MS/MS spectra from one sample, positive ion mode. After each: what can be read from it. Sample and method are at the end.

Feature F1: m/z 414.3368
81.070=0.132 C6H9+
83.086=0.129 C6H11+
95.086=0.173 C7H11+
97.101=0.136 C7H13+
107.086=0.181 C8H11+
109.101=0.114 C8H13+
112.076=0.347 C6H10NO+
125.096=0.182
170.117=0.175 C9H16NO2+
414.336=1.000 C27H44NO2+ (precursor)
Annotation?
Ion C27H44NO2+, likely [M+H]+ of C27H43NO2; structure open. A better scan would help confirm this. Confidence 0.71. It comes off at 252 s.
Ranked candidates for C27H43NO2 [M+H]+: 0.09 CC1C=CC2(NC1)OC1CC3C4CCC5CC(O)CCC5(C)C4CCC3(C)C1C2C (in silico); 0.05 CC1CNC2=C(C1)OC1CC3C4CCC5CC(O)CCC5(C)C4CCC3(C)C1C2C; 0.04 CC1CN=C(C(C)C2CCC3C4CCC5CC(O)CCC5(C)C4CCC23C)C(=O)C1; 0.82 other

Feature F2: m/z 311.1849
81.070=0.409 C6H9+
93.070=0.434 C7H9+
95.086=0.539 C7H11+
99.044=0.411 C5H7O2+
107.049=1.000 C7H7O+
107.086=0.391 C8H11+
111.081=0.472 C7H11O+
123.080=0.557
125.096=0.708
311.182=0.451 C17H27O5+ (precursor)
What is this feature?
Ion C17H27O5+, likely [M+H]+ of C17H26O5; structure open. Confidence 0.72. It comes off at 247 s.

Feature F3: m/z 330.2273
81.070=0.201 C6H9+
93.070=0.152 C7H9+
95.049=0.153 C6H7O+
95.085=0.149 C7H11+
99.044=0.155 C5H7O2+
137.060=0.139 C8H9O2+ (loss of C9H23NO3)
158.154=1.000 C9H20NO+ (loss of C8H12O4)
163.112=0.171 C11H15O+ (loss of C6H17NO4)
209.117=0.542
211.076=0.147
Which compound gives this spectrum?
Best ion formula, uncertain: C17H32NO5+. Confidence 0.79. It comes off at 250 s.

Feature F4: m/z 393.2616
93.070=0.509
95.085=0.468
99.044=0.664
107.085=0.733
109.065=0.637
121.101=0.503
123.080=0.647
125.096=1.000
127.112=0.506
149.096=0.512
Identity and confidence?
Small ions: 127.112 C8H15O+, 109.065 C7H9O+, 107.085 C8H11+, 99.044 C5H7O2+, 95.085 C7H11+, 93.070 C7H9+. It comes off at 251 s.

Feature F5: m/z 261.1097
81.070=0.192 C6H9+ (loss of C7H9NaO4)
95.085=0.147 C7H11+ (loss of C6H7NaO4)
105.070=0.175 C8H9+ (loss of C5H9NaO4)
107.086=0.150 C8H11+ (loss of C5H7NaO4)
119.085=0.158 C9H11+ (loss of C4H7NaO4)
133.101=0.176
145.101=0.167 C11H13+ (loss of C2H5NaO4)
163.112=0.201 C11H15O+ (loss of C2H3NaO3)
175.112=0.254 C12H15O+ (loss of CH3NaO3)
261.110=1.000 C13H18NaO4+ (precursor)
Identity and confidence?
Ion C13H18NaO4+, likely [M+Na]+ of C13H18O4; structure open. Confidence 0.82. It comes off at 256 s.

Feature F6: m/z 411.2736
59.050=0.326 C3H7O+
71.049=0.265 C4H7O+
81.070=0.282 C6H9+
93.070=0.386 C7H9+
95.086=0.293 C7H11+
99.044=0.442 C5H7O2+
107.086=0.534 C8H11+
109.065=0.267 C7H9O+
123.080=0.386
125.096=1.000
Best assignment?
Ion C23H39O6+, likely [M+H]+ of C23H38O6; structure open. Confidence 0.88. It comes off at 254 s.

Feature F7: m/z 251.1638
81.070=0.409 C6H9+ (loss of C9H14O3)
85.065=0.379 C5H9O+ (loss of C10H14O2)
93.070=0.583 C7H9+ (loss of C8H14O3)
95.085=0.408 C7H11+ (loss of C8H12O3)
107.085=0.448 C8H11+ (loss of C7H12O3)
123.080=0.479
133.101=0.402
165.127=0.474 C11H17O+ (loss of C4H6O2)
233.154=0.481 C15H21O2+ (loss of H2O)
251.164=1.000 C15H23O3+ (precursor)
Which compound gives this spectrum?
Ion C15H23O3+, likely [M+H]+ of C15H22O3; structure open. A better scan would help confirm this. Confidence 0.93. It comes off at 251 s.
Ranked candidates for C15H22O3 [M+H]+: 0.36 2-cis,4-trans-xanthoxin, CC(C=CC12OC1(C)CC(O)CC2(C)C)=CC=O; 0.64 other

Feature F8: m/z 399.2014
81.070=0.707 C6H9+
83.086=0.590 C6H11+
95.086=0.418 C7H11+
97.101=0.702 C7H13+
109.065=0.497 C7H9O+
123.081=0.751
125.096=0.836
137.060=1.000 C8H9O2+
189.112=0.578 C9H17O4+
399.197=0.446 C20H31O8+ (precursor)
What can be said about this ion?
Best ion formula, uncertain: C20H31O8+. Confidence 0.78. It comes off at 247 s.

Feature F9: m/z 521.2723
71.049=0.402 C4H7O+
95.049=0.400 C6H7O+
107.085=0.484 C8H11+
109.065=0.455 C7H9O+
109.101=0.509 C8H13+
123.080=0.452
125.096=1.000
127.112=0.627 C8H15O+
149.096=0.481
163.112=0.446 C11H15O+
Which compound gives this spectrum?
Best ion formula, uncertain: C26H42NaO9+. This spectrum alone may not be enough to confirm it. Confidence 0.59. It comes off at 249 s.

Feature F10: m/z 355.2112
83.086=0.848 C6H11+
97.101=0.449 C7H13+
107.086=0.282 C8H11+
111.080=0.526 C7H11O+
125.096=0.730
139.075=0.380 C8H11O2+
175.097=0.609 C8H15O4+ (loss of C11H16O2)
189.112=0.423 C9H17O4+ (loss of C10H14O2)
323.091=0.375
355.212=1.000 C19H31O6+ (precursor)
Annotation?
Best ion formula, uncertain: C19H31O6+. Confidence 0.88. It comes off at 247 s.

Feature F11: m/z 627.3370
137.060=0.091 C8H9O2+
151.039=0.069 C8H7O3+
167.070=0.164 C9H11O3+
180.103=0.326 C10H14NO2+
181.049=0.263 C9H9O4+
303.170=0.150 C17H23N2O3+
359.159=0.145 C19H23N2O5+
377.171=1.000 C19H25N2O6+
378.175=0.070
502.256=0.317 C26H36N3O7+ (loss of C7H11NO)
Annotation?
Ion C33H47N4O8+, likely [M+H]+ of C33H46N4O8; structure open. A better scan would help confirm this. Confidence 0.80. It comes off at 244 s.

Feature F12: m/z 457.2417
83.086=0.438 C6H11+
93.070=0.367 C7H9+
97.101=0.554 C7H13+
107.086=0.569 C8H11+
121.101=0.534
125.096=0.758
131.086=0.396 C10H11+
149.096=1.000
165.091=0.357 C10H13O2+
227.127=0.357 C12H19O4+
What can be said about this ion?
Best ion formula, uncertain: C23H37O9+. Confidence 0.56. It comes off at 256 s.

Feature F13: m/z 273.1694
55.055=0.186 C4H7+
67.055=0.188 C5H7+
83.086=0.235 C6H11+ (loss of C8H14O5)
97.101=0.793 C7H13+ (loss of C7H12O5)
107.085=0.387 C8H11+ (loss of C6H14O5)
125.096=1.000
135.080=0.279
153.091=0.223 C9H13O2+ (loss of C5H12O3)
189.112=0.377 C9H17O4+ (loss of C5H8O)
217.143=0.277 C11H21O4+ (loss of C3H4O)
Annotation?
Ion C14H25O5+, likely [M+H]+ of C14H24O5; structure open. Confidence 0.80. It comes off at 248 s.

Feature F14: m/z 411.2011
81.070=0.200 C6H9+
93.070=0.304 C7H9+
95.086=0.204 C7H11+
97.101=0.312 C7H13+
111.080=0.305 C7H11O+
123.080=0.327
125.096=0.524
139.075=1.000 C8H11O2+
167.070=0.293 C9H11O3+
227.128=0.300 C12H19O4+ (loss of C9H12O4)
What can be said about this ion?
Best ion formula, uncertain: C21H31O8+. Confidence 0.81. It comes off at 243 s.

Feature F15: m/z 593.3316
83.086=0.152 C6H11+
126.092=0.129 C7H12NO+
285.159=0.119 C17H21N2O2+
301.154=0.496 C17H21N2O3+
329.150=0.139 C18H21N2O4+
343.166=0.387 C19H23N2O4+
344.173=1.000 C19H24N2O4+•
345.177=0.110
468.249=0.491 C26H34N3O5+ (loss of C7H11NO)
593.332=0.602 C33H45N4O6+ (precursor)
Which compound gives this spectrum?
Ion C33H45N4O6+, likely [M+H]+ of C33H44N4O6; structure open. Likely class: Tetrapyrroles and derivatives. Confidence 0.85. It comes off at 255 s.
Ranked candidates for C33H44N4O6 [M+H]+: 0.16 CCC1=C(C)C(Cc2[nH]c(C=C3N=C(CC4NC(=O)C(C)C4CC)C(C)=C3CCC(=O)O)c(CCC(=O)O)c2C)NC1=O (in silico); 0.84 other

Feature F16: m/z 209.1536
93.034=0.376 C6H5O+ (loss of C7H16O)
93.070=0.384 C7H9+ (loss of C6H12O2)
106.041=0.452 C7H6O+•
121.065=0.738 C8H9O+ (loss of C5H12O)
123.080=0.494
125.060=0.789 C7H9O2+ (loss of C6H12)
149.060=1.000
149.096=0.414
151.112=0.388 C10H15O+ (loss of C3H6O)
177.055=0.372
Best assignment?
Ion C13H21O2+, likely [M+H]+ of C13H20O2; structure open. Confidence 0.90. It comes off at 247 s.

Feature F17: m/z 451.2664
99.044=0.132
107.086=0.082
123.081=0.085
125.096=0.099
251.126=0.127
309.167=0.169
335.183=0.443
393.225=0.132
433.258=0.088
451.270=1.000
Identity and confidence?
Tentative formulas, best first: C23H40NaO7+ (score 0.66, explains 95%). The first would be C23H40O7 as [M+Na]+. Assuming C23H40NaO7+: assigned ions: 393.225 C20H34NaO6+, 335.183 C17H28NaO5+, 309.167 C15H26NaO5+, 251.126 C12H20NaO4+, 107.086 C8H11+, 99.044 C5H7O2+. It comes off at 255 s.

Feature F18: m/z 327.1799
81.070=0.399 C6H9+
93.070=0.612 C7H9+
95.086=0.442 C7H11+
97.065=0.460 C6H9O+
111.080=0.717 C7H11O+
123.080=0.806
125.096=0.466
139.075=0.616 C8H11O2+ (loss of C9H16O4)
163.112=0.528 C11H15O+ (loss of C6H12O5)
183.102=1.000 C10H15O3+ (loss of C7H12O3)
What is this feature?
Ion C17H27O6+, likely [M+H]+ of C17H26O6; structure open. Confidence 0.84. It comes off at 244 s.

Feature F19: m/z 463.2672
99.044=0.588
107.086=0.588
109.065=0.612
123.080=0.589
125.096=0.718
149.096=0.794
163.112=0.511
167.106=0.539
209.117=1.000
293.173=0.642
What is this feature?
Small ions: 163.112 C11H15O+, 109.065 C7H9O+, 107.086 C8H11+, 99.044 C5H7O2+. Tentative formulas, best first: C26H39O7+ (score 0.29, explains 95%). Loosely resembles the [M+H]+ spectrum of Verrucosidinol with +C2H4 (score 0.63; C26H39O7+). It comes off at 250 s.

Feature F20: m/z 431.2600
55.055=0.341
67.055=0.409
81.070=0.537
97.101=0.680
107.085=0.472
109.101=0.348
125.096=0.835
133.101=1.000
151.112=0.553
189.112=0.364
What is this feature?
Small ions: 151.112 C10H15O+, 109.101 C8H13+, 107.085 C8H11+, 97.101 C7H13+, 81.070 C6H9+, 67.055 C5H7+, 55.055 C4H7+. It comes off at 255 s.

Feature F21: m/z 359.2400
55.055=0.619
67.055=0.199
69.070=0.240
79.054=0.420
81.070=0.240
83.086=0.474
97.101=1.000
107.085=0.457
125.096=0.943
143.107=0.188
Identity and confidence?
Small ions: 143.107 C8H15O2+, 107.085 C8H11+, 97.101 C7H13+, 83.086 C6H11+, 81.070 C6H9+, 79.054 C6H7+, 69.070 C5H9+, 67.055 C5H7+, 55.055 C4H7+. Tentative formulas, best first: C17H36NaO6+ (score 0.09, explains 97%). It comes off at 250 s.

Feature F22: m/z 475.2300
83.086=0.291 C6H11+
93.070=0.396 C7H9+
97.101=0.849 C7H13+
107.086=0.555 C8H11+
121.101=0.914
125.096=1.000
131.086=0.356 C10H11+
149.096=0.464
167.107=0.431 C10H15O2+
189.112=0.616 C9H17O4+
What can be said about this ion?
Ion C26H35O8+, likely [M+H]+ of C26H34O8; structure open. A better scan would help confirm this. Confidence 0.73. It comes off at 248 s.

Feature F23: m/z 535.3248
107.085=0.807 C8H11+
109.065=0.814 C7H9O+
123.080=0.650
125.096=0.886
137.060=0.896 C8H9O2+
149.096=0.651
163.111=0.709 C11H15O+
251.126=1.000 C12H20NaO4+
319.188=0.944 C17H28NaO4+
419.244=0.841
Best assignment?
Best ion formula, uncertain: C28H48NaO8+. A better scan would help confirm this. Confidence 0.71. It comes off at 252 s.

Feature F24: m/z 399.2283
83.086=0.046 C6H11+
107.049=0.328 C7H7O+
108.081=0.169 C7H10N+
125.096=0.038
150.091=0.138 C9H12NO+
168.102=1.000 C9H14NO2+
169.105=0.051
274.143=0.122 C16H20NO3+ (loss of C7H11NO)
275.175=0.118 C16H23N2O2+ (loss of C7H8O2)
293.185=0.283 C16H25N2O3+ (loss of C7H6O)
Annotation?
Ion C23H31N2O4+, likely [M+H]+ of C23H30N2O4; structure open. Confidence 0.84. It comes off at 256 s.

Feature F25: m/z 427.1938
81.070=0.070 C6H9+
83.086=0.063 C6H11+
99.044=0.072 C5H7O2+
107.086=0.079 C8H11+
109.065=0.071 C7H9O+
123.080=0.073
125.096=0.104
301.191=0.211
302.193=0.068
427.194=1.000 C19H32NaO9+ (precursor)
Best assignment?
Best ion formula, uncertain: C19H32NaO9+. Confidence 0.56. It comes off at 245 s.

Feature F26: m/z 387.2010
55.055=0.290 C4H7+
69.070=0.459 C5H9+
83.086=1.000 C6H11+
97.101=0.466 C7H13+
111.080=0.405 C7H11O+
125.096=0.493
143.070=0.711 C7H11O3+
175.097=0.408 C8H15O4+
189.112=0.274 C9H17O4+ (loss of C10H14O4)
387.201=0.339 C19H31O8+ (precursor)
What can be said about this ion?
Ion C19H31O8+, likely [M+H]+ of C19H30O8; structure open. Confidence 0.80. It comes off at 244 s.

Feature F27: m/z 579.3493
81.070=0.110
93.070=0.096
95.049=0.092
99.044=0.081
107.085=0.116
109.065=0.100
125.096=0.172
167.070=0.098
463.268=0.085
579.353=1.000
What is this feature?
Small ions: 109.065 C7H9O+, 107.085 C8H11+, 99.044 C5H7O2+, 95.049 C6H7O+, 93.070 C7H9+, 81.070 C6H9+. Tentative formulas, best first: C30H52NaO9+ (score 0.08, explains 96%). It comes off at 253 s.

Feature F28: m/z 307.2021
55.055=0.026
83.086=0.053 C6H11+
122.096=0.412 C8H12N+ (loss of C9H15NO3)
126.091=0.070 C7H12NO+ (loss of C10H15NO2)
164.107=0.102 C10H14NO+ (loss of C7H13NO2)
182.118=1.000 C10H16NO2+ (loss of C7H11NO)
183.121=0.059
247.180=0.184 C15H23N2O+ (loss of C2H4O2)
307.201=0.076 C17H27N2O3+ (precursor)
Which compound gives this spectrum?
Best ion formula, uncertain: C17H27N2O3+. Confidence 0.51. It comes off at 245 s.

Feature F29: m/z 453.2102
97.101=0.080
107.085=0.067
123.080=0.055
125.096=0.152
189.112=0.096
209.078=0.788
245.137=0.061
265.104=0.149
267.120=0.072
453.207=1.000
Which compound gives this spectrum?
Small ions: 107.085 C8H11+, 97.101 C7H13+. It comes off at 258 s.

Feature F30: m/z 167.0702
79.054=0.100 C6H7+ (loss of C3H4O3)
81.070=0.104 C6H9+ (loss of C3H2O3)
93.070=0.147 C7H9+ (loss of C2H2O3)
107.085=0.279
109.065=0.183 C7H9O+ (loss of C2H2O2)
121.065=0.078 C8H9O+ (loss of CH2O2)
121.101=0.153
123.044=0.087 C7H7O2+ (loss of C2H4O)
149.096=0.133
167.070=1.000 C9H11O3+ (precursor)
Annotation?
Ion C9H11O3+, likely [M+H]+ of C9H10O3; structure open. Confidence 0.83. It comes off at 252 s.

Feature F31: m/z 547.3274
95.086=0.098 C7H11+
107.086=0.097 C8H11+
123.081=0.112
149.096=0.096
272.152=0.264 C16H20N2O2+•
297.160=0.347 C18H21N2O2+
298.167=1.000 C18H22N2O2+•
299.171=0.096
422.243=0.470 C25H32N3O3+ (loss of C7H11NO)
423.247=0.097
Best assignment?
Ion C32H43N4O4+, likely [M+H]+ of C32H42N4O4; structure open. A better scan would help confirm this. Confidence 0.73. It comes off at 243 s.

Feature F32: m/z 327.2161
93.070=0.278 C7H9+
95.086=0.202 C7H11+
97.065=0.233 C6H9O+
107.085=0.202 C8H11+
123.081=0.214
125.096=0.247
127.112=0.337 C8H15O+
155.106=0.216 C9H15O2+ (loss of C9H16O3)
163.112=1.000 C11H15O+ (loss of C7H16O4)
249.185=0.718 C16H25O2+ (loss of C2H6O3)
Which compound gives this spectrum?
Ion C18H31O5+, likely [M+H]+ of C18H30O5; structure open. Confidence 0.76. It comes off at 246 s.

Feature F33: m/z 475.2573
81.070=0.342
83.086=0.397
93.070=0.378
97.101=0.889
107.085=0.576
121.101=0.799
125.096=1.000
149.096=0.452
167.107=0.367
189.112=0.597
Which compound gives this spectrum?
Small ions: 107.085 C8H11+, 97.101 C7H13+, 93.070 C7H9+, 83.086 C6H11+, 81.070 C6H9+. It comes off at 249 s.

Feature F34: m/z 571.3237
125.096=0.459
148.073=0.612 C7H11NNaO+
202.085=0.309 C10H13NNaO2+
321.158=0.799 C18H22N2NaO2+
322.165=1.000
323.172=0.715
446.242=0.613
447.249=0.274
448.256=0.631 C25H35N3NaO3+ (loss of C7H9NO)
571.329=0.785 C32H44N4NaO4+ (precursor)
Which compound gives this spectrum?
Best ion formula, uncertain: C32H44N4NaO4+. Confidence 0.66. It comes off at 256 s.

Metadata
Organism or sample type: Homo sapiens
MS platform: Q Exactive
Study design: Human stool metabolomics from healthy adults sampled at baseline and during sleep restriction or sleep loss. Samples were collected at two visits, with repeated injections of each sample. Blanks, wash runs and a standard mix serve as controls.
Treatment: sleep restriction/sleep loss
Material: stool
Time: visit 1
Extract: ethanol-water (9:1)
Method: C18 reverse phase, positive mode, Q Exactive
Dataset: ONR Primary - Stool
MassIVE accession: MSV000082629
